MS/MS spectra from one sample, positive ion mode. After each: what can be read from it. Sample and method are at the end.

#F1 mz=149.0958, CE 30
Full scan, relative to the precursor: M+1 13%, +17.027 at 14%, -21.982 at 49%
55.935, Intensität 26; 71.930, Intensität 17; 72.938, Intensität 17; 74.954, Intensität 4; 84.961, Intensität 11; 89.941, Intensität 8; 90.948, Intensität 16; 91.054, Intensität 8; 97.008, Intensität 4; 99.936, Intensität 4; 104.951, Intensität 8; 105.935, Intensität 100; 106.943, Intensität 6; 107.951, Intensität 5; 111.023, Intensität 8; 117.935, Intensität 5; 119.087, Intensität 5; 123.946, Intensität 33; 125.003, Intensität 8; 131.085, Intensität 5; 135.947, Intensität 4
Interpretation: Best ion formula, uncertain: C10H13O+. Much of the strong signal is not assigned to this ion. Retention 0.6 min.

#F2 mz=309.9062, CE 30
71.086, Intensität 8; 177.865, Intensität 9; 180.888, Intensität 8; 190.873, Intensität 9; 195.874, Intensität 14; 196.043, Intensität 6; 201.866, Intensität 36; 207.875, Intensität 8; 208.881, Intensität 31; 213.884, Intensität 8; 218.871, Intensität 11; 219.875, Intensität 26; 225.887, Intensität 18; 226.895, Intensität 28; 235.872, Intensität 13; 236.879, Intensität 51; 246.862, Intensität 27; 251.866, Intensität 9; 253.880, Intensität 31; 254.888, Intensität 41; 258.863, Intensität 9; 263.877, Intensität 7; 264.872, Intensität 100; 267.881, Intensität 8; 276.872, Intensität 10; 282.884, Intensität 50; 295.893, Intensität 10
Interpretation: Likely inorganic or metal-containing ion. Estimated probability 0.80. Retention 0.8 min.

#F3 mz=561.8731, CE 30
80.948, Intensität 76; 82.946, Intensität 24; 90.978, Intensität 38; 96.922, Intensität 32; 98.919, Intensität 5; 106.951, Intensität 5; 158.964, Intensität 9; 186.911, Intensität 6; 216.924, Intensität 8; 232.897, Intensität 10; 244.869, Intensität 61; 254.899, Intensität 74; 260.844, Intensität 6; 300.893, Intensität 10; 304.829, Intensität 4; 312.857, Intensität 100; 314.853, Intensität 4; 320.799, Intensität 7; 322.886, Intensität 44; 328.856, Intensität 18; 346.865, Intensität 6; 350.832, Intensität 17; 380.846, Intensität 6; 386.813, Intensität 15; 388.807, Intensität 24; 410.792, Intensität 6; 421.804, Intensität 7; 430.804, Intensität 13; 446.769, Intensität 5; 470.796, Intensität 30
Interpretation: Likely inorganic or metal-containing ion. Estimated probability 0.65. Retention 1.1 min.

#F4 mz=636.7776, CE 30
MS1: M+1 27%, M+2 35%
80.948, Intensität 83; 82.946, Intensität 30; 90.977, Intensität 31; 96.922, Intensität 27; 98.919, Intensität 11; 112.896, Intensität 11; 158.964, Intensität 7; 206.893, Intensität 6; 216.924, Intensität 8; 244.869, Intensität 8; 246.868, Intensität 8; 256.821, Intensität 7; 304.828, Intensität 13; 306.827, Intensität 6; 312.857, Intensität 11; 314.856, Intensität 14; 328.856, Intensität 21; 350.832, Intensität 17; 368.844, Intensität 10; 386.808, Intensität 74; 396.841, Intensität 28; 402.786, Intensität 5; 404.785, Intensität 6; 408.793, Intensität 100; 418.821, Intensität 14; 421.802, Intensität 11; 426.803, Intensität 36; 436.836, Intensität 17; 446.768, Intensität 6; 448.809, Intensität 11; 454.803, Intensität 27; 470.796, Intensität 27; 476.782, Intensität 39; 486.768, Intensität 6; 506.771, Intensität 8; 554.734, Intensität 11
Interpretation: Likely inorganic or metal-containing ion. Estimated probability 0.65. Retention 1.1 min.

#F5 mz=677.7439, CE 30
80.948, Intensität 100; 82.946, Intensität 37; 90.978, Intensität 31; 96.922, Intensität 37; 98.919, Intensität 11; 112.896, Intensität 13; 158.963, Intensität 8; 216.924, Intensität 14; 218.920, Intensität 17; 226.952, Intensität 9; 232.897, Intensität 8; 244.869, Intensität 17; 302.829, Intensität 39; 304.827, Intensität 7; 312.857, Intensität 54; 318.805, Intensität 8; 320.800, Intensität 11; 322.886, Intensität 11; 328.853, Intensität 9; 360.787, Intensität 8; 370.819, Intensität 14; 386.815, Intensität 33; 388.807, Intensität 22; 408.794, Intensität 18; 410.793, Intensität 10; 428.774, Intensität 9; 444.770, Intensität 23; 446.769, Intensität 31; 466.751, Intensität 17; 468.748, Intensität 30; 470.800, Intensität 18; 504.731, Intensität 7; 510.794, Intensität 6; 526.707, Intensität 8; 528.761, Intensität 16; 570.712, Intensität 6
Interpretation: Likely inorganic or metal-containing ion. Estimated probability 0.65. Retention 1.1 min.

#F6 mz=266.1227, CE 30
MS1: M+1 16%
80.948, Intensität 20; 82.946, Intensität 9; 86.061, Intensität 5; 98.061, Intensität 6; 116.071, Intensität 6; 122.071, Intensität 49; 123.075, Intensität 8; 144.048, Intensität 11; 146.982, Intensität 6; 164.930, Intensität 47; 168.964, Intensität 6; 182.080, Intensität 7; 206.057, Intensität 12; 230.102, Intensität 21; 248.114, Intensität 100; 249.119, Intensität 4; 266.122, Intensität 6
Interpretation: Best ion formula, uncertain: C10H20NO7+. This spectrum alone may not be enough to confirm it. Retention 1.3 min.

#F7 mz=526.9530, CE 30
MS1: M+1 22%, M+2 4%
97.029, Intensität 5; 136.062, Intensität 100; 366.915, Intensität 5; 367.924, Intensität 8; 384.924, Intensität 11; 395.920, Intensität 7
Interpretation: Low-mass fragments fit 136.062 C5H6N5+, 97.029 C5H5O2+. Retention 1.4 min.

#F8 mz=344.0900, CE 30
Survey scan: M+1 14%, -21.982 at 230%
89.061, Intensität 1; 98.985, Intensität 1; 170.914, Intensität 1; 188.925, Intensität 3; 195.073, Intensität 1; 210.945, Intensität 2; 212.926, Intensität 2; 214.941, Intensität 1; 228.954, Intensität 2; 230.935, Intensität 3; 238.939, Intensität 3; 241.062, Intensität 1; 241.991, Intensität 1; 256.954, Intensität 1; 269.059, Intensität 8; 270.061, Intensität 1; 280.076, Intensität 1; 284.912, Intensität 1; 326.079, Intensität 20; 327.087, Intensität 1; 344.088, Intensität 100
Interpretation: Precursor loses C2H5NO2 to 269.059. Low-mass fragments fit 89.061 C4H9O2+. Retention 1.8 min.

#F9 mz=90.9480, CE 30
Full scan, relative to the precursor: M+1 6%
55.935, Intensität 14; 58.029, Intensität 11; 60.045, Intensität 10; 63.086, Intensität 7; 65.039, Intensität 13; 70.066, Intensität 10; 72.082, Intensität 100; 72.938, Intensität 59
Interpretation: Precursor loses H2O to 72.938. Retention 1.8 min.

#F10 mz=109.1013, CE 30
53.039, Intensität 15 C4H5+ (loss of C4H8); 67.055, Intensität 95 C5H7+ (loss of C3H6); 72.938, Intensität 21; 79.055, Intensität 21 C6H7+ (loss of C2H6); 81.071, Intensität 47 C6H9+ (loss of C2H4); 82.066, Intensität 20; 88.041, Intensität 17; 90.905, Intensität 30; 101.876, Intensität 18; 109.101, Intensität 100 precursor
Interpretation: Best ion formula, uncertain: C8H13+. Estimated probability 0.51. Retention 2.0 min.

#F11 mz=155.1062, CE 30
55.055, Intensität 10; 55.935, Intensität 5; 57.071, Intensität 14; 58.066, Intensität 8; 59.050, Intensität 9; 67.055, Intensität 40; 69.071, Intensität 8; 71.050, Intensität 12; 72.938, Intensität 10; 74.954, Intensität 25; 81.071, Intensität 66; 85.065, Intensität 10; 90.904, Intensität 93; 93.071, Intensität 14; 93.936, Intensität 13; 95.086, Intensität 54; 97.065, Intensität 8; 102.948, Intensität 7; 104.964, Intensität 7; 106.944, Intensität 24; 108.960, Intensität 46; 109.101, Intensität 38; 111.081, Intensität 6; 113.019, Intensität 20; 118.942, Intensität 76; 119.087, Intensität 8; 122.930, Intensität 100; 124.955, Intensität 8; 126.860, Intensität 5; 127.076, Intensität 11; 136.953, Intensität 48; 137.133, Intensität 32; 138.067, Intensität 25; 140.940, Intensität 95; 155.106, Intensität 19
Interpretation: Ion C9H15O2+, likely [M+H]+ of C9H14O2; structure open. Much of the strong signal is not assigned to this ion. The spectrum may be mixed. Retention 2.0 min.

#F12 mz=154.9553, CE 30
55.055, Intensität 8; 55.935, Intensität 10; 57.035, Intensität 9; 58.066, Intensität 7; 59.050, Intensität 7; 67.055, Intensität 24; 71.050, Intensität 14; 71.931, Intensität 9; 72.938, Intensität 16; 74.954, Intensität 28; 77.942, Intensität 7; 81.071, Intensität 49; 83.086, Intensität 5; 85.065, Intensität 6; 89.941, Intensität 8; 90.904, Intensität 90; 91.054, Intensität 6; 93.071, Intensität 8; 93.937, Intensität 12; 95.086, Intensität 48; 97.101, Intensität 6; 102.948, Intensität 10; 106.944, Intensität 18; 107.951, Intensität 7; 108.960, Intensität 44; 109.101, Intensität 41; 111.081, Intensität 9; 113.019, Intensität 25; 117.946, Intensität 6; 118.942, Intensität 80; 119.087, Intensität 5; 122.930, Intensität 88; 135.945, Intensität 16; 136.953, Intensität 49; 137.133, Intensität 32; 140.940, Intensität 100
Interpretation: Precursor loses CH4O to 122.930. Retention 2.1 min.

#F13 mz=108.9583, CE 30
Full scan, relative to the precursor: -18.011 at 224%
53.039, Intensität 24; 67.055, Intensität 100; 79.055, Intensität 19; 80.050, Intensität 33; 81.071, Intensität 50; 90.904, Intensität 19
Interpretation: Unknown. Retention 2.2 min.

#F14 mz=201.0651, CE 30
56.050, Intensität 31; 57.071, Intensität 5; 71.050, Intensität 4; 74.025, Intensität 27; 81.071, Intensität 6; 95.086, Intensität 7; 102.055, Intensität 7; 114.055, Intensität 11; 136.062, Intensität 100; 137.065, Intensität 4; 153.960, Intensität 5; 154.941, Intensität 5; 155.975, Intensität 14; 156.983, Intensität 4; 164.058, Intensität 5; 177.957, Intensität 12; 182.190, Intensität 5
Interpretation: Low-mass fragments fit 136.062 C5H6N5+, 81.071 C6H9+, 74.025 C2H4NO2+, 56.050 C3H6N+. Retention 2.2 min.

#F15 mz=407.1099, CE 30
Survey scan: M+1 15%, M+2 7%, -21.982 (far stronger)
70.932, Intensität 4; 79.871, Intensität 3; 156.010, Intensität 11; 158.044, Intensität 40; 272.055, Intensität 13; 330.844, Intensität 4; 362.091, Intensität 68 C13H17N5NaO4S+ (loss of CH3NO); 363.093, Intensität 5; 407.113, Intensität 100 precursor
Interpretation: [M+Na]+ of C14H20N6O5S, probably S-adenosylhomocysteine, Nc1ncnc2c1ncn2C1OC(CSCCC(N)C(=O)O)C(O)C1O. Estimated probability 0.85. Retention 2.2 min.
Ranked candidates for C14H20N6O5S [M+Na]+: S-adenosylhomocysteine, Nc1ncnc2c1ncn2C1OC(CSCCC(N)C(=O)O)C(O)C1O (85%) | Nc1ccnc2c1nnn2C1OC(CSCCC(N)C(=O)O)C(O)C1O (5%) | other (10%)

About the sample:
Species: Homo sapiens
Mass spectrometer: Agilent 6545 QTOF
Material: breast cancer cells
Extract: 80% methanol
Strain: MDA-MB-231
Genotype: KDM2B knockdown (shKDM2B)
Run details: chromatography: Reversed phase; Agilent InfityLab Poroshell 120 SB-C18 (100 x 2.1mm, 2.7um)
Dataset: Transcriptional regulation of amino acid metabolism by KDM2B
